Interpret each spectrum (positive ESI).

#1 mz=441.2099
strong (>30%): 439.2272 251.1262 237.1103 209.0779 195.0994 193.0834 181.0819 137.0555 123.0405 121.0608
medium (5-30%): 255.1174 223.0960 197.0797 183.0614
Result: Ion C20H34NaO9+, likely [M+Na]+ of C20H34O9; structure open. A better scan would help confirm this. Estimated probability 0.80. Elutes at 7.0 min.
Peaks:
121.0608 C6H10NaO+
137.0555 C6H10NaO2+
181.0819 C8H14NaO3+
183.0614 C7H12NaO4+
193.0834 C11H13O3+
195.0994 C11H15O3+
197.0797 C10H13O4+
223.0960 C12H15O4+
237.1103 C13H17O4+
251.1262 C14H19O4+
255.1174 C11H20NaO5+

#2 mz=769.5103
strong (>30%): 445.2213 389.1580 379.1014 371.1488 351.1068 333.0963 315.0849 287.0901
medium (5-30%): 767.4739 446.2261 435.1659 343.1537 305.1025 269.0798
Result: Ion formula probably C42H73O12+. Another ion of the same compound would help confirm this. Estimated probability 0.53. Elutes at 7.1 min.
Peaks:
269.0798 C16H13O4+
287.0901 C16H15O5+
315.0849 C17H15O6+
333.0963 C17H17O7+
343.1537 C20H23O5+
351.1068 C17H19O8+
379.1014 C18H19O9+
389.1580 C21H25O7+
445.2213 C18H37O12+

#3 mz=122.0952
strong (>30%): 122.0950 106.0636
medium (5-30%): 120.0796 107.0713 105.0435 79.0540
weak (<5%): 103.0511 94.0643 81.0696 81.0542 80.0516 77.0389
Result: Ion C8H12N+, likely [M+H]+ of C8H11N; structure open. Estimated probability 0.89. Elutes at 7.3 min.
Candidates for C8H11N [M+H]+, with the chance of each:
2,4,6-Trimethylpyridine, Cc1cc(C)nc(C)c1, p=0.21
3,5-Xylidine, Cc1cc(C)cc(N)c1, p=0.04
2,3-Xylidine, Cc1cccc(N)c1C, p=0.03
2,4-Dimethylaniline, Cc1ccc(N)c(C)c1, p=0.03
other, p=0.69
Peaks:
77.0389 C6H5+ (C2H7N lost)
79.0540 C6H7+ (C2H5N lost)
81.0696 C6H9+ (C2H3N lost)
94.0643 C6H8N+ (C2H4 lost)
106.0636 C7H8N+ (CH4 lost)
107.0713 C7H9N+•
122.0950 precursor

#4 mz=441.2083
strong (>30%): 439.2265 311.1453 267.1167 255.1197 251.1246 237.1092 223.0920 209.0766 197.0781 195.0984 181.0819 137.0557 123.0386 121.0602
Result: Ion C20H34NaO9+, likely [M+Na]+ of C20H34O9; structure open. A better scan would help confirm this. Estimated probability 0.79. Elutes at 7.4 min.
Peaks:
137.0557 C6H10NaO2+
181.0819 C8H14NaO3+
195.0984 C9H16NaO3+
209.0766 C9H14NaO4+
223.0920 C10H16NaO4+
267.1167 C12H20NaO5+

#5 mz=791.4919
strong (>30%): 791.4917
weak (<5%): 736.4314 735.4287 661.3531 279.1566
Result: Ion formula probably C42H72NaO12+. A better scan would help confirm this. Elutes at 7.2 min.

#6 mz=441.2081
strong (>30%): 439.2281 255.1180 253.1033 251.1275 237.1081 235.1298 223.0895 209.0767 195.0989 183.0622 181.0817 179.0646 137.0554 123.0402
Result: Ion C20H34NaO9+, likely [M+Na]+ of C20H34O9; structure open. A better scan would help confirm this. Estimated probability 0.79. Elutes at 7.5 min.
Peaks:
137.0554 C6H10NaO2+
181.0817 C8H14NaO3+
183.0622 C7H12NaO4+
209.0767 C9H14NaO4+
237.1081 C11H18NaO4+
251.1275 C14H19O4+
255.1180 C11H20NaO5+

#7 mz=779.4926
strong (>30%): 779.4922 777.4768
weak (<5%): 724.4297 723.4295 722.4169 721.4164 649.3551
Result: Ion formula probably C43H71O12+. A better scan would help confirm this. Elutes at 7.0 min.

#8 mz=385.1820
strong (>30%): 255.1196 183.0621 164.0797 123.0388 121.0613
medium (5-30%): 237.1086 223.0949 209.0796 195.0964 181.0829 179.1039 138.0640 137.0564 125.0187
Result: Ion formula probably C17H30NaO8+. Estimated probability 0.60. Elutes at 7.4 min.
Peaks:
121.0613 C6H10NaO+
137.0564 C6H10NaO2+
179.1039 C9H16NaO2+
181.0829 C8H14NaO3+
183.0621 C7H12NaO4+
195.0964 C9H16NaO3+
209.0796 C11H13O4+
237.1086 C11H18NaO4+

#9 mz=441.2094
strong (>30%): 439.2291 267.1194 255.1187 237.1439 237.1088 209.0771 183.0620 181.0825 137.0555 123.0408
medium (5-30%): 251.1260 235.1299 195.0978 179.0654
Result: Ion formula probably C20H34NaO9+. A better scan would help confirm this. Estimated probability 0.55. Elutes at 7.2 min.
Peaks:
137.0555 C6H10NaO2+
179.0654 C8H12NaO3+
181.0825 C8H14NaO3+
183.0620 C7H12NaO4+
195.0978 C9H16NaO3+
209.0771 C9H14NaO4+
237.1439 C12H22NaO3+
251.1260 C14H19O4+
255.1187 C11H20NaO5+

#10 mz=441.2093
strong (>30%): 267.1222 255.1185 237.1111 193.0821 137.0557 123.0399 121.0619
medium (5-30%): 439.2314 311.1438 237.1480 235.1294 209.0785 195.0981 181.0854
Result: Ion C20H34NaO9+, likely [M+Na]+ of C20H34O9; structure open. A better scan would help confirm this. Estimated probability 0.80. Elutes at 7.5 min.
Peaks:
121.0619 C6H10NaO+
137.0557 C6H10NaO2+
181.0854 C10H13O3+
193.0821 C9H14NaO3+
195.0981 C9H16NaO3+
209.0785 C11H13O4+
237.1111 C13H17O4+
237.1480 C14H21O3+
255.1185 C11H20NaO5+
267.1222 C14H19O5+
311.1438 C14H24NaO6+

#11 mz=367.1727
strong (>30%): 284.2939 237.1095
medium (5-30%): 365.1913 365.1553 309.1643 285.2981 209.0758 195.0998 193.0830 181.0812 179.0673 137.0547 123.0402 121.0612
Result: Ion formula probably C17H28NaO7+. This spectrum alone may not be enough to confirm it. Estimated probability 0.70. Elutes at 7.2 min.
Peaks:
121.0612 C6H10NaO+
179.0673 C8H12NaO3+
181.0812 C8H14NaO3+
195.0998 C11H15O3+
209.0758 C9H14NaO4+
309.1643 C15H26NaO5+ (C2H2O2 lost)

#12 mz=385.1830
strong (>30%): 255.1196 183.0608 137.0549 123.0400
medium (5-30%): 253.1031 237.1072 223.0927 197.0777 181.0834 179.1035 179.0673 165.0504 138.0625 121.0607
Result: Ion formula probably C17H30NaO8+. Estimated probability 0.60. Elutes at 7.5 min.
Peaks:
121.0607 C6H10NaO+
165.0504 C7H10NaO3+
179.0673 C8H12NaO3+
179.1035 C9H16NaO2+
181.0834 C10H13O3+
183.0608 C7H12NaO4+
197.0777 C8H14NaO4+
223.0927 C10H16NaO4+
237.1072 C11H18NaO4+
253.1031 C11H18NaO5+

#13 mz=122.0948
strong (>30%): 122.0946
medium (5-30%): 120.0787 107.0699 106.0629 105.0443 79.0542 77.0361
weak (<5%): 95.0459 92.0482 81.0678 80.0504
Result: Losses from the precursor: C2H7N to 77.0361. By mass alone: 107.0699 C4H11O3+, 92.0482 C6H6N+, 79.0542 C6H7+. No confident formula. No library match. Elutes at 7.4 min.

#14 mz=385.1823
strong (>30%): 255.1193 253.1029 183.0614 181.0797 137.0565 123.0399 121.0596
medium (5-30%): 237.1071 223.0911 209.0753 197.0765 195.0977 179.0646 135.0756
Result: Ion formula probably C17H30NaO8+. Estimated probability 0.60. Elutes at 7.5 min.
Peaks:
137.0565 C6H10NaO2+
183.0614 C7H12NaO4+
195.0977 C9H16NaO3+
197.0765 C8H14NaO4+
209.0753 C9H14NaO4+
223.0911 C10H16NaO4+
237.1071 C11H18NaO4+
253.1029 C11H18NaO5+

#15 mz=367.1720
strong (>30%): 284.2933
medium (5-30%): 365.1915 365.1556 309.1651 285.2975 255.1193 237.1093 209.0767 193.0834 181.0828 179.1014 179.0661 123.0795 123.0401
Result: Ion formula probably C17H28NaO7+. This spectrum alone may not be enough to confirm it. Much of the strong signal is not assigned to this ion. Elutes at 7.2 min.

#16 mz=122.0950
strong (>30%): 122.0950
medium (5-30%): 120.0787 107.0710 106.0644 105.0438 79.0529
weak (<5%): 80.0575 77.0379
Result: Ion C8H12N+, likely [M+H]+ of C8H11N; structure open. Estimated probability 0.89. Elutes at 7.3 min.
Candidates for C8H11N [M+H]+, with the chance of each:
2,4,6-Trimethylpyridine, Cc1cc(C)nc(C)c1, p=0.21
3,5-Xylidine, Cc1cc(C)cc(N)c1, p=0.04
2,3-Xylidine, Cc1cccc(N)c1C, p=0.03
2,4-Dimethylaniline, Cc1ccc(N)c(C)c1, p=0.03
other, p=0.69
Peaks:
77.0379 C6H5+ (C2H7N lost)
79.0529 C6H7+ (C2H5N lost)
106.0644 C7H8N+ (CH4 lost)
107.0710 C7H9N+•
122.0950 precursor

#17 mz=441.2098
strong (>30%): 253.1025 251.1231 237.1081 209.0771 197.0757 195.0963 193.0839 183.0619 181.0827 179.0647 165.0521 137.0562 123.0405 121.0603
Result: Ion C20H34NaO9+, likely [M+Na]+ of C20H34O9; structure open. A better scan would help confirm this. Estimated probability 0.79. Elutes at 7.3 min.
Peaks:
121.0603 C6H10NaO+
137.0562 C6H10NaO2+
165.0521 C7H10NaO3+
181.0827 C8H14NaO3+
183.0619 C7H12NaO4+
193.0839 C11H13O3+
195.0963 C9H16NaO3+
197.0757 C8H14NaO4+
209.0771 C9H14NaO4+
237.1081 C11H18NaO4+
251.1231 C12H20NaO4+
253.1025 C11H18NaO5+

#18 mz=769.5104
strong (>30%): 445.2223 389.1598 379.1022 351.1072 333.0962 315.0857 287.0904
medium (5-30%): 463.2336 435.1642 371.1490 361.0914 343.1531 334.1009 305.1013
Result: Ion formula probably C42H73O12+. Another ion of the same compound would help confirm this. Estimated probability 0.54. Elutes at 7.1 min.
Peaks:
287.0904 C16H15O5+
305.1013 C16H17O6+
315.0857 C17H15O6+
333.0962 C17H17O7+
343.1531 C20H23O5+
351.1072 C17H19O8+
361.0914 C18H17O8+
389.1598 C14H29O12+
445.2223 C18H37O12+

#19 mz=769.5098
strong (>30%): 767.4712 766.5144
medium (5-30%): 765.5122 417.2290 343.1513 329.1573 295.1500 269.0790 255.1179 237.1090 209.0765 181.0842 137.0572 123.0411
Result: Ion formula probably C42H73O12+. Another ion of the same compound would help confirm this. Much of the strong signal is not assigned to this ion. Elutes at 7.2 min.

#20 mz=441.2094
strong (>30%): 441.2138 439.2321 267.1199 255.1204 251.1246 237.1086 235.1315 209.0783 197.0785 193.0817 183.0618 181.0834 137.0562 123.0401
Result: Ion formula probably C20H34NaO9+. A better scan would help confirm this. Estimated probability 0.80. Elutes at 7.2 min.
Peaks:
137.0562 C6H10NaO2+
181.0834 C10H13O3+
183.0618 C7H12NaO4+
193.0817 C9H14NaO3+
197.0785 C10H13O4+
209.0783 C11H13O4+
235.1315 C14H19O3+
255.1204 C13H19O5+

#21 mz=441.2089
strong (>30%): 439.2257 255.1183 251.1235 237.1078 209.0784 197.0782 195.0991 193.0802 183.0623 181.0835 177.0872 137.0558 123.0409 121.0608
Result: Ion C20H34NaO9+, likely [M+Na]+ of C20H34O9; structure open. A better scan would help confirm this. Estimated probability 0.81. Elutes at 7.4 min.
Peaks:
121.0608 C6H10NaO+
137.0558 C6H10NaO2+
177.0872 C9H14NaO2+
181.0835 C10H13O3+
183.0623 C7H12NaO4+
195.0991 C11H15O3+
209.0784 C11H13O4+
237.1078 C11H18NaO4+
251.1235 C12H20NaO4+
255.1183 C11H20NaO5+

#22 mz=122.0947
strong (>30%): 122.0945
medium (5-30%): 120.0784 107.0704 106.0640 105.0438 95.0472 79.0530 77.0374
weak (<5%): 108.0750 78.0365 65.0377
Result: Losses from the precursor: C2H7N to 77.0374. By mass alone: 106.0640 C7H8N+, 79.0530 C6H7+, 77.0374 C6H5+, 65.0377 C5H5+. No confident formula. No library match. Elutes at 7.4 min.

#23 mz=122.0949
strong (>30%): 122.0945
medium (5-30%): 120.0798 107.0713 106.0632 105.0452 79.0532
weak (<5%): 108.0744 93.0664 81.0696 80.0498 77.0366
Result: Ion C8H12N+, likely [M+H]+ of C8H11N; structure open. Estimated probability 0.89. Elutes at 7.0 min.
Candidates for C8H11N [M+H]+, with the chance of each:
2,4,6-Trimethylpyridine, Cc1cc(C)nc(C)c1, p=0.21
3,5-Xylidine, Cc1cc(C)cc(N)c1, p=0.04
2,3-Xylidine, Cc1cccc(N)c1C, p=0.03
2,4-Dimethylaniline, Cc1ccc(N)c(C)c1, p=0.03
other, p=0.69
Peaks:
79.0532 C6H7+ (C2H5N lost)
80.0498 C5H6N+ (C3H6 lost)
81.0696 C6H9+ (C2H3N lost)
106.0632 C7H8N+ (CH4 lost)
107.0713 C7H9N+•
122.0945 precursor

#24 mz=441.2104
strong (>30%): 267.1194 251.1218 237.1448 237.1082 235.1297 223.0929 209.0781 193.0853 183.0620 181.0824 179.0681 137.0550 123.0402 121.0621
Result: Ion C20H34NaO9+, likely [M+Na]+ of C20H34O9; structure open. A better scan would help confirm this. Estimated probability 0.78. Elutes at 7.6 min.
Peaks:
121.0621 C6H10NaO+
179.0681 C10H11O3+
181.0824 C8H14NaO3+
183.0620 C7H12NaO4+
193.0853 C11H13O3+
223.0929 C10H16NaO4+
237.1082 C11H18NaO4+
237.1448 C12H22NaO3+
251.1218 C12H20NaO4+

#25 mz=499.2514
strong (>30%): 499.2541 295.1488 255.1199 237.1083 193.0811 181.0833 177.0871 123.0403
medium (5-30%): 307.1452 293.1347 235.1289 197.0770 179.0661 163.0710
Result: Tentative formulas, best first: C23H40NaO10+ (92% of fragment height). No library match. Elutes at 7.7 min.

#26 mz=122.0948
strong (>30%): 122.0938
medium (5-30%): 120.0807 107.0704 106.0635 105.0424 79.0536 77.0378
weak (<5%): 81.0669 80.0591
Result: By mass alone: 120.0807 C8H10N+, 107.0704 C4H11O3+, 79.0536 C6H7+, 77.0378 C6H5+. No confident formula. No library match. Elutes at 7.5 min.

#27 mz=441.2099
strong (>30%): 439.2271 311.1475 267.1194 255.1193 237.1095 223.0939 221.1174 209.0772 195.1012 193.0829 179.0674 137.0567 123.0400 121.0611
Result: Ion C20H34NaO9+, likely [M+Na]+ of C20H34O9; structure open. A better scan would help confirm this. Estimated probability 0.78. Elutes at 7.3 min.
Peaks:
121.0611 C6H10NaO+
137.0567 C6H10NaO2+
179.0674 C8H12NaO3+
193.0829 C9H14NaO3+
195.1012 C11H15O3+
209.0772 C9H14NaO4+
311.1475 C16H23O6+

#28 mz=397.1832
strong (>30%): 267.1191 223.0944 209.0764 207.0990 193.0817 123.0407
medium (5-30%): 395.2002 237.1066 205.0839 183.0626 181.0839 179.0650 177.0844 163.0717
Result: Ion C18H30NaO8+, likely [M+Na]+ of C18H30O8; structure open. A better scan would help confirm this. Estimated probability 0.83. Elutes at 7.6 min.
Peaks:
163.0717 C8H12NaO2+
181.0839 C10H13O3+
193.0817 C9H14NaO3+
205.0839 C12H13O3+
209.0764 C9H14NaO4+
223.0944 C12H15O4+
237.1066 C11H18NaO4+

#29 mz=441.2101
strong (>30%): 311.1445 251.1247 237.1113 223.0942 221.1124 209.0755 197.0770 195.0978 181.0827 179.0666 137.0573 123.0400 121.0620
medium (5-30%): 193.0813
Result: Ion C20H34NaO9+, likely [M+Na]+ of C20H34O9; structure open. A better scan would help confirm this. Estimated probability 0.79. Elutes at 7.6 min.
Peaks:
121.0620 C6H10NaO+
137.0573 C6H10NaO2+
179.0666 C8H12NaO3+
181.0827 C8H14NaO3+
193.0813 C9H14NaO3+
195.0978 C9H16NaO3+
197.0770 C8H14NaO4+
209.0755 C9H14NaO4+
221.1124 C11H18NaO3+
223.0942 C12H15O4+
237.1113 C13H17O4+

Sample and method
Organism: Pseudonectria foliicola
Mass spectrometer: impact HD
Preparation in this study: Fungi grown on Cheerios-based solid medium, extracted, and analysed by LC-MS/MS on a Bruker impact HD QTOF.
Study design: Diverse fungal isolates were grown on a Cheerios-based medium and their extracts profiled by LC-MS/MS for GNPS molecular networking. Runs include fungal samples, medium controls, blanks and pooled QC.
Material: fungal culture extract
Medium: Cheerios-based medium
Data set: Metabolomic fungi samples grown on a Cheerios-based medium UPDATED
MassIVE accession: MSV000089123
